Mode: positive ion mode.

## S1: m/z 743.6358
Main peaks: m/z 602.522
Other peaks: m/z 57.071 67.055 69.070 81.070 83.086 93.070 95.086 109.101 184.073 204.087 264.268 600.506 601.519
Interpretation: Low-mass fragments fit 109.101 C8H13+, 95.086 C7H11+, 83.086 C6H11+, 81.070 C6H9+, 69.070 C5H9+, 67.055 C5H7+. Formula: undetermined. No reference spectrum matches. CE 25.

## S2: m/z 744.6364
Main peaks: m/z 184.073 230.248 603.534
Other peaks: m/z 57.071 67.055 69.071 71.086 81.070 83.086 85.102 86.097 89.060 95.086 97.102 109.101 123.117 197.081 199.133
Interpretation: Low-mass fragments fit 95.086 C7H11+, 83.086 C6H11+, 81.070 C6H9+, 71.086 C5H11+, 69.071 C5H9+, 67.055 C5H7+, 57.071 C4H9+. Formula: undetermined. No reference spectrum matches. CE 25.

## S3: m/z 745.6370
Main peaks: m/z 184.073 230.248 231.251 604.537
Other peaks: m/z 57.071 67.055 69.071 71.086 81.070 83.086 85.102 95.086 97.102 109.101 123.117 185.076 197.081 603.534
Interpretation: Low-mass fragments fit 95.086 C7H11+, 83.086 C6H11+, 81.070 C6H9+, 71.086 C5H11+, 69.071 C5H9+, 67.055 C5H7+, 57.071 C4H9+. Formula: undetermined. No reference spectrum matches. CE 25.

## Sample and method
Source: Mus musculus
MS platform: Thermo Q Exactive Plus Orbitrap
Preparation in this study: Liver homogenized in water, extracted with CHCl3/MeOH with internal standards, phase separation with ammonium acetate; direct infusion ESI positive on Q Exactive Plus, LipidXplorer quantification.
Treatment: 500 nm polystyrene microplastic
Time: 12 weeks
Material: liver
Dose: 100 mg/kg body weight weekly
Sample: sample source: Liver
Data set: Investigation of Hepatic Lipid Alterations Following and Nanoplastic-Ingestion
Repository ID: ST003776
